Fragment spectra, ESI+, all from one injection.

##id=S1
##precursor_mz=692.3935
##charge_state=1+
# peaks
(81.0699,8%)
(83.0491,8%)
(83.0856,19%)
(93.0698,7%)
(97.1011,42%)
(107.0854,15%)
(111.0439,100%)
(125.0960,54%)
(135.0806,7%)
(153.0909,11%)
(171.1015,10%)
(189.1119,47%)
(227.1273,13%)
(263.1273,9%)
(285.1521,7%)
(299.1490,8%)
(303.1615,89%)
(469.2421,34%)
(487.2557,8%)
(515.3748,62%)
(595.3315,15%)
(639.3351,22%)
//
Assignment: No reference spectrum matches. No formula scored well. Small ions: 171.1015 C9H15O3+, 135.0806 C9H11O+, 125.0960 C8H13O+, 111.0439 C6H7O2+, 107.0854 C8H11+, 97.1011 C7H13+, 93.0698 C7H9+, 83.0856 C6H11+, 83.0491 C5H7O+, 81.0699 C6H9+. Elutes at 5.0 min.

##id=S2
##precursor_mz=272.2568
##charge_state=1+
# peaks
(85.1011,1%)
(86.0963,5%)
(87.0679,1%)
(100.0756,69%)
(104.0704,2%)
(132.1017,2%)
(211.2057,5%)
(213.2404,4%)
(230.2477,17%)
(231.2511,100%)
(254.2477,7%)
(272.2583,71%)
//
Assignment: Ion formula probably C16H34NO2+. This scan alone may not settle the call. Elutes at 5.3 min.

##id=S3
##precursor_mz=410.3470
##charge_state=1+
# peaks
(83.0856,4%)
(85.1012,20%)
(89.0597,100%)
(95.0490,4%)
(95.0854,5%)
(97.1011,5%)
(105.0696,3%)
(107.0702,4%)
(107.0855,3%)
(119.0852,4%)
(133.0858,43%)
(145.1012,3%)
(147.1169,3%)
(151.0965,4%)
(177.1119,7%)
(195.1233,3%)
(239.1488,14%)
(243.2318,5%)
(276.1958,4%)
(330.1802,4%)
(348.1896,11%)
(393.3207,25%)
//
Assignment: [M+NH4]+ of C21H44O6; a weak lead is 2-[2-[2-[2-(2-undecoxyethoxy)ethoxy]ethoxy]ethoxy]ethanol, CCCCCCCCCCCOCCOCCOCCOCCOCCO or something close to it. Likely class: Organooxygen compounds. Estimated probability 0.64. Elutes at 5.1 min.
Ranked candidates for C21H44O6 [M+NH4]+: 2-[2-[2-[2-(2-undecoxyethoxy)ethoxy]ethoxy]ethoxy]ethanol, CCCCCCCCCCCOCCOCCOCCOCCOCCO 0.64; CC(C)CCCCCCCCOCCOCCOCCOCCOCCO 0.05; not listed 0.31
Assigned peaks: 393.3207 = C21H45O6+; 239.1488 = C10H23O6+; 97.1011 = C7H13+; 95.0854 = C7H11+; 85.1012 = C6H13+; 83.0856 = C6H11+

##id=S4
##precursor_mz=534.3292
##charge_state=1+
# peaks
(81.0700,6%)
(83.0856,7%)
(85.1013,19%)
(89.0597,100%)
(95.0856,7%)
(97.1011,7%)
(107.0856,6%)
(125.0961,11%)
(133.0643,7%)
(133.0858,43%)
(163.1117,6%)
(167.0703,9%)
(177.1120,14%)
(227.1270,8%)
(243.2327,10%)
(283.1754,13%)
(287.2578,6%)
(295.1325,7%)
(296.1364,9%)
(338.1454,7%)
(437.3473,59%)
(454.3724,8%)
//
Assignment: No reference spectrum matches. No formula scored well. Small ions: 163.1117 C11H15O+, 133.0858 C6H13O3+, 125.0961 C8H13O+, 107.0856 C8H11+, 97.1011 C7H13+, 95.0856 C7H11+, 89.0597 C4H9O2+, 85.1013 C6H13+, 83.0856 C6H11+, 81.0700 C6H9+. Often a marker: 133.0858 (polyethylene glycol unit), 89.0597 (polyethylene glycol unit); isomers are possible. Elutes at 5.1 min.

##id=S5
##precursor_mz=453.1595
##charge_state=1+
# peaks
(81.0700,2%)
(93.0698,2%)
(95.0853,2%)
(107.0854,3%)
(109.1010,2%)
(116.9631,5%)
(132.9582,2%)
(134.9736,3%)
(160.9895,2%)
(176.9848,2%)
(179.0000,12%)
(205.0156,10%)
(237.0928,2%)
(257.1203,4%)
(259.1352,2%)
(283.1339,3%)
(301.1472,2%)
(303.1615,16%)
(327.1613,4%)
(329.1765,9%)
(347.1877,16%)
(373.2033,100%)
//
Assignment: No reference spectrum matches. Ranked ion formulas (unconfirmed): C23H25N4O4S+, score 0.15; C19H33O8S2+, score 0.11. Neutral losses: SO3 to 373.2033. Elutes at 5.3 min.

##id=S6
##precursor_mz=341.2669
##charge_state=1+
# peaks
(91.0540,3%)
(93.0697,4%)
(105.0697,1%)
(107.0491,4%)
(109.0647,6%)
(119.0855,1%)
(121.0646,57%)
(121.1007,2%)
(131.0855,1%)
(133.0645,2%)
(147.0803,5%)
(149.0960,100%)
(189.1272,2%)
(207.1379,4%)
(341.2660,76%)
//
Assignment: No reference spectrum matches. Ranked ion formulas (unconfirmed): C20H37O4+, score 0.34. Small ions: 121.0646 C8H9O+, 109.0647 C7H9O+. Elutes at 5.3 min.

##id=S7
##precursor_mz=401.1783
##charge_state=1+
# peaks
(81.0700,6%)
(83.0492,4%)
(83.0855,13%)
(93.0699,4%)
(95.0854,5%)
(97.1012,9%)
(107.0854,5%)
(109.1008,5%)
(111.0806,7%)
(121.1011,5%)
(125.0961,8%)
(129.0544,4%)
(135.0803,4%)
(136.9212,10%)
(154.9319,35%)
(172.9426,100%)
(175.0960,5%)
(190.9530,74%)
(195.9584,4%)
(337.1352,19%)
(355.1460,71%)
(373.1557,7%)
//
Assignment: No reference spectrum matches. No formula scored well. Small ions: 125.0961 C8H13O+, 111.0806 C7H11O+, 109.1008 C8H13+, 97.1012 C7H13+, 95.0854 C7H11+, 83.0855 C6H11+, 81.0700 C6H9+. Elutes at 4.9 min.

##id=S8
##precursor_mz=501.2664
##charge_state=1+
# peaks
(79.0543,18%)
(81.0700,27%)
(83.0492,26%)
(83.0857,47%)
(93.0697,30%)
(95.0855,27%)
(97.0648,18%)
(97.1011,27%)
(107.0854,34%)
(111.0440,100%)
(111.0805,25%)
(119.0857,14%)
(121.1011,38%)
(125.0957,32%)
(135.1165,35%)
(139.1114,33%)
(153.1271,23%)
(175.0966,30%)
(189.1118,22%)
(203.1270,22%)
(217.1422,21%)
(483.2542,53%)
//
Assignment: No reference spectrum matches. Ranked ion formulas (unconfirmed): C23H42NaO10+, score 0.58. If right, neutral C23H42O10, [M+Na]+. Assuming C23H42NaO10+: fragment formulas: 483.2542 C23H40NaO9+, 203.1270 C10H19O4+, 189.1118 C9H17O4+, 175.0966 C8H15O4+, 153.1271 C10H17O+, 139.1114 C9H15O+, 135.1165 C10H15+, 125.0957 C8H13O+, 121.1011 C9H13+, 119.0857 C9H11+, 111.0805 C7H11O+, 111.0440 C6H7O2+, 107.0854 C8H11+, 97.1011 C7H13+, 97.0648 C6H9O+, 95.0855 C7H11+, 93.0697 C7H9+, 83.0857 C6H11+, 83.0492 C5H7O+, 81.0700 C6H9+, 79.0543 C6H7+. Elutes at 5.1 min.

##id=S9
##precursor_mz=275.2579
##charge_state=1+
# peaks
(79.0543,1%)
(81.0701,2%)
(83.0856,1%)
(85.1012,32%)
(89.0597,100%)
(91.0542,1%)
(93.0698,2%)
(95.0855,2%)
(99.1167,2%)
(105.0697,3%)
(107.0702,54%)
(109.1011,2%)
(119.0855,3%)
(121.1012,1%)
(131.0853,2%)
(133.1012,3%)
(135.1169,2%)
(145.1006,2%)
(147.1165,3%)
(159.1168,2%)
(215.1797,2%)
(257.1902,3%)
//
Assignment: [M+H]+ of C16H34O3; a weak lead is 2-(2-dodecoxyethoxy)ethanol, CCCCCCCCCCCCOCCOCCO or something close to it. Estimated probability 0.52. Elutes at 5.1 min.
Ranked candidates for C16H34O3 [M+H]+: 2-(2-dodecoxyethoxy)ethanol, CCCCCCCCCCCCOCCOCCO 0.44; not listed 0.56
Assigned peaks: 107.0702 = C4H11O3+; 85.1012 = C6H13+

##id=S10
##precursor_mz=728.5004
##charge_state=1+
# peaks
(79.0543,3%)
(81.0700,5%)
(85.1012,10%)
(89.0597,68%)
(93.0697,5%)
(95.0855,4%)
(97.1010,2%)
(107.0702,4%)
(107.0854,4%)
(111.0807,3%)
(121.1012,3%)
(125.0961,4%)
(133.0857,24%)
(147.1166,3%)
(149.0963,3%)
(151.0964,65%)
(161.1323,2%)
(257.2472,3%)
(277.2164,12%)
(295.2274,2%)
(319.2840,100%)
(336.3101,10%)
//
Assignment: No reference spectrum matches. No formula scored well. Small ions: 151.0964 C6H15O4+, 133.0857 C6H13O3+, 89.0597 C4H9O2+, 85.1012 C6H13+. Often a marker: 133.0857 (polyethylene glycol unit), 89.0597 (polyethylene glycol unit); isomers are possible. Elutes at 5.3 min.

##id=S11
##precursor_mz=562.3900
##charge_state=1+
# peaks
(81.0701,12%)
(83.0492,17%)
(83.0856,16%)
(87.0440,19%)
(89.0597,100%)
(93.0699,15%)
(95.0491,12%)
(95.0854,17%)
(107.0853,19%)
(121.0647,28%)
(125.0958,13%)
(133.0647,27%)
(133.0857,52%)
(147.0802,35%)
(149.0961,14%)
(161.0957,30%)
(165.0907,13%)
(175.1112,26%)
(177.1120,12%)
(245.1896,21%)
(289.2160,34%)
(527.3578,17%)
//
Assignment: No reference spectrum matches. No formula scored well. Small ions: 149.0961 C10H13O+, 133.0857 C6H13O3+, 125.0958 C8H13O+, 121.0647 C8H9O+, 107.0853 C8H11+, 95.0854 C7H11+, 95.0491 C6H7O+, 93.0699 C7H9+, 89.0597 C4H9O2+, 87.0440 C4H7O2+, 83.0856 C6H11+, 83.0492 C5H7O+, 81.0701 C6H9+. Often a marker: 133.0857 (polyethylene glycol unit), 89.0597 (polyethylene glycol unit); isomers are possible. Elutes at 4.8 min.

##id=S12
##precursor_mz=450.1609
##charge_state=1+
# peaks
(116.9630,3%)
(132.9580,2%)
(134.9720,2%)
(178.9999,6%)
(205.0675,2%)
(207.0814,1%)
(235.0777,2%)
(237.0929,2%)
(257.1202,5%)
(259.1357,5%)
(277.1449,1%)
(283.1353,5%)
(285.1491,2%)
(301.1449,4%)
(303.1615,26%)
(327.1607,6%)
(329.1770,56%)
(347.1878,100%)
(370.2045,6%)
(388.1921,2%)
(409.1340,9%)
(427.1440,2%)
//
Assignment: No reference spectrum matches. Ranked ion formulas (unconfirmed): C22H29ClN3O3S+, score 0.16. Elutes at 5.2 min.

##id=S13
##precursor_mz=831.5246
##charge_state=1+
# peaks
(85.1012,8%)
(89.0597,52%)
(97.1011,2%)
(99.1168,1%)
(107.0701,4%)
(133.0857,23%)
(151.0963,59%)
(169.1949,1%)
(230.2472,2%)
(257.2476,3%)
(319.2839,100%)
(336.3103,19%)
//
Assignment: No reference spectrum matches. No formula scored well. Small ions: 133.0857 C6H13O3+, 89.0597 C4H9O2+, 85.1012 C6H13+. Often a marker: 133.0857 (polyethylene glycol unit), 89.0597 (polyethylene glycol unit); isomers are possible. Elutes at 5.3 min.

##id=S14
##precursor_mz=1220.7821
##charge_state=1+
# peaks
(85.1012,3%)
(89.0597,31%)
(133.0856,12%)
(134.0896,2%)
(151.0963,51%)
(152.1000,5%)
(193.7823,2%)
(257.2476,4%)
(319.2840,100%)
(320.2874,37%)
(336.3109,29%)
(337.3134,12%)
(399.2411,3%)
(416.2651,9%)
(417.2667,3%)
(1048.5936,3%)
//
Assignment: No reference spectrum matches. No formula scored well. Small ions: 133.0856 C6H13O3+, 89.0597 C4H9O2+. Often a marker: 89.0597 (polyethylene glycol unit); isomers are possible. Elutes at 5.3 min.

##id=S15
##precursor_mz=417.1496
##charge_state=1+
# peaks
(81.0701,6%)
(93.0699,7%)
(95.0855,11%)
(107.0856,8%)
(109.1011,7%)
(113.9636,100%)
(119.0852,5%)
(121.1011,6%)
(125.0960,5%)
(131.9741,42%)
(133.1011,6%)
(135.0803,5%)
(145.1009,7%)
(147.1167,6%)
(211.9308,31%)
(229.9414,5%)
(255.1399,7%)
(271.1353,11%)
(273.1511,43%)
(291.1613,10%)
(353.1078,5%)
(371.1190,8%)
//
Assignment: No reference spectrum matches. No formula scored well. Small ions: 147.1167 C11H15+, 145.1009 C11H13+, 135.0803 C9H11O+, 133.1011 C10H13+, 121.1011 C9H13+, 109.1011 C8H13+, 107.0856 C8H11+, 95.0855 C7H11+, 93.0699 C7H9+, 81.0701 C6H9+. Elutes at 5.0 min.

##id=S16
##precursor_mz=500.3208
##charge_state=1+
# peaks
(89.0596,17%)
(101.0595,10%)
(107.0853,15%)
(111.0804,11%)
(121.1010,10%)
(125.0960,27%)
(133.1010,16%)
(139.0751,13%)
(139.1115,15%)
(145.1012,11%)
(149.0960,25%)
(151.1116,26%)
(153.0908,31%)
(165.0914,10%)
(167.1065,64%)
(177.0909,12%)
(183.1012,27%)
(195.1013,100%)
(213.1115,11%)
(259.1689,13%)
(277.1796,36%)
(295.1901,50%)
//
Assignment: C26H46NO8+; most likely C26H42O8 as [M+NH4]+. No structure assigned. This scan alone may not settle the call. Estimated probability 0.88. Elutes at 5.2 min.
Assigned peaks: 295.1901 = C17H27O4+; 277.1796 = C17H25O3+; 259.1689 = C17H23O2+; 213.1115 = C11H17O4+; 195.1013 = C11H15O3+; 183.1012 = C10H15O3+; 177.0909 = C11H13O2+; 167.1065 = C10H15O2+; 165.0914 = C10H13O2+; 153.0908 = C9H13O2+; 151.1116 = C10H15O+; 149.0960 = C10H13O+; 145.1012 = C11H13+; 139.1115 = C9H15O+; 139.0751 = C8H11O2+; 133.1010 = C10H13+; 125.0960 = C8H13O+; 121.1010 = C9H13+; 111.0804 = C7H11O+; 107.0853 = C8H11+; 101.0595 = C5H9O2+; 89.0596 = C4H9O2+

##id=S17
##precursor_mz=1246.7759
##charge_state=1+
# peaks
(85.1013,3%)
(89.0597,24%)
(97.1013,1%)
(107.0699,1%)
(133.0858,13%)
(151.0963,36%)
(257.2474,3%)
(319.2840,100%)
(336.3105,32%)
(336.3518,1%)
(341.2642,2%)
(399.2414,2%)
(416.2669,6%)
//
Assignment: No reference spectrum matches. No formula scored well. Small ions: 133.0858 C6H13O3+, 89.0597 C4H9O2+. Often a marker: 89.0597 (polyethylene glycol unit); isomers are possible. Elutes at 5.3 min.

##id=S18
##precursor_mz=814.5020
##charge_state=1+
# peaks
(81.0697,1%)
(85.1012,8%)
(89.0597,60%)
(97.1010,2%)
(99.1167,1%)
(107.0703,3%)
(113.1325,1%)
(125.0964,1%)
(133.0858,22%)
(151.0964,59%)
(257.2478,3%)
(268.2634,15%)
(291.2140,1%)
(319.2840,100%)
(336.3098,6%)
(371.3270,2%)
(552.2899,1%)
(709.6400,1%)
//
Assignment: [2M+NH4]+ of C18H38O7S; a weak lead is 2-[2-(2-dodecoxyethoxy)ethoxy]ethyl hydrogen sulfate, CCCCCCCCCCCCOCCOCCOCCOS(=O)(=O)O or something close to it. Likely class: Organic sulfuric acids and derivatives. This ion alone may not settle the call. Estimated probability 0.55. Elutes at 5.3 min.
Assigned peaks: 319.2840 = C18H39O4+; 268.2634 = C17H34NO+; 151.0964 = C6H15O4+; 133.0858 = C6H13O3+; 89.0597 = C4H9O2+; 85.1012 = C6H13+

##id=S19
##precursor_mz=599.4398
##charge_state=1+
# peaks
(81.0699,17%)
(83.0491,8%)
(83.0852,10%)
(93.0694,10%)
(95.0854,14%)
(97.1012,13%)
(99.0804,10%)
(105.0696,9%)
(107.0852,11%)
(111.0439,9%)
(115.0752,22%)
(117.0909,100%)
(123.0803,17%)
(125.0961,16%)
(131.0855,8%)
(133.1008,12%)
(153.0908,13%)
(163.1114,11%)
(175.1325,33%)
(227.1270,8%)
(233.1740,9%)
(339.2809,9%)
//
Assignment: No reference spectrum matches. Ranked ion formulas (unconfirmed): C36H59N2O5+, score 0.14. Small ions: 163.1114 C11H15O+, 133.1008 C10H13+, 131.0855 C10H11+, 125.0961 C8H13O+, 123.0803 C8H11O+, 117.0909 C6H13O2+, 115.0752 C6H11O2+, 111.0439 C6H7O2+, 107.0852 C8H11+, 105.0696 C8H9+, 99.0804 C6H11O+, 97.1012 C7H13+, 95.0854 C7H11+, 93.0694 C7H9+, 83.0852 C6H11+, 83.0491 C5H7O+, 81.0699 C6H9+. Elutes at 5.0 min.

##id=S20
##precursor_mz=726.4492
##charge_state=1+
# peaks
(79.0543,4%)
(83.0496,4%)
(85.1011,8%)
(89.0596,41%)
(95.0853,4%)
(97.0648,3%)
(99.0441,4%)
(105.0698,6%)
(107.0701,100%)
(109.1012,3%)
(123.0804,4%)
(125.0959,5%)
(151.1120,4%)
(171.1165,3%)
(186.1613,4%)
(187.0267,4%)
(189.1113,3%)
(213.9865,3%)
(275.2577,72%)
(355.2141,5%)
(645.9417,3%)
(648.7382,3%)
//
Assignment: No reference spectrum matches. No formula scored well. Small ions: 107.0701 C4H11O3+, 105.0698 C8H9+, 89.0596 C4H9O2+, 85.1011 C6H13+. Often a marker: 89.0596 (polyethylene glycol unit); isomers are possible. Elutes at 5.2 min.

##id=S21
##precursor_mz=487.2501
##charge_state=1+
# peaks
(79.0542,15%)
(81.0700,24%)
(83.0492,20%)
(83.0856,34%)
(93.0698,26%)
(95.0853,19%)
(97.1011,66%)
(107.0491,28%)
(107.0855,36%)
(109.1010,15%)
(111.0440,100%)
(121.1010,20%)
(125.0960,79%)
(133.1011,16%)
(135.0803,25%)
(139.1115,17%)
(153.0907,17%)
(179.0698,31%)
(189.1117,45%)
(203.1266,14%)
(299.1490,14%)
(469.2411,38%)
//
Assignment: Ion formula probably C22H40NaO10+. This ion alone may not settle the call. Estimated probability 0.68. Elutes at 4.8 min.
Assigned peaks: 469.2411 = C22H38NaO9+; 299.1490 = C15H23O6+; 203.1266 = C10H19O4+; 189.1117 = C9H17O4+; 179.0698 = C10H11O3+; 153.0907 = C9H13O2+; 139.1115 = C9H15O+; 135.0803 = C9H11O+; 133.1011 = C10H13+; 125.0960 = C8H13O+; 121.1010 = C9H13+; 111.0440 = C6H7O2+; 109.1010 = C8H13+; 107.0855 = C8H11+; 107.0491 = C7H7O+; 97.1011 = C7H13+; 95.0853 = C7H11+; 93.0698 = C7H9+; 83.0856 = C6H11+; 83.0492 = C5H7O+; 81.0700 = C6H9+; 79.0542 = C6H7+

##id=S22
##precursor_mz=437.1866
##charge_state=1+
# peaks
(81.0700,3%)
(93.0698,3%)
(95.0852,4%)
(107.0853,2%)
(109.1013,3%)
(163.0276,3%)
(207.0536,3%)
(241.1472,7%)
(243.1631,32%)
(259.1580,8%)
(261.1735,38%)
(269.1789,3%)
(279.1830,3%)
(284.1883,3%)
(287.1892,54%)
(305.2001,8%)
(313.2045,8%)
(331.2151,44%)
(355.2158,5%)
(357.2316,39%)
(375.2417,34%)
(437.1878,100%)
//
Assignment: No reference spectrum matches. No formula scored well. Small ions: 109.1013 C8H13+, 95.0852 C7H11+, 93.0698 C7H9+, 81.0700 C6H9+. Elutes at 5.3 min.

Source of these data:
Species named by the depositors: Homo sapiens
Instrument: Q Exactive
Material: surface swab
Extract: ethanol
Setting: house
Title: Homechem LCMS data
Tags: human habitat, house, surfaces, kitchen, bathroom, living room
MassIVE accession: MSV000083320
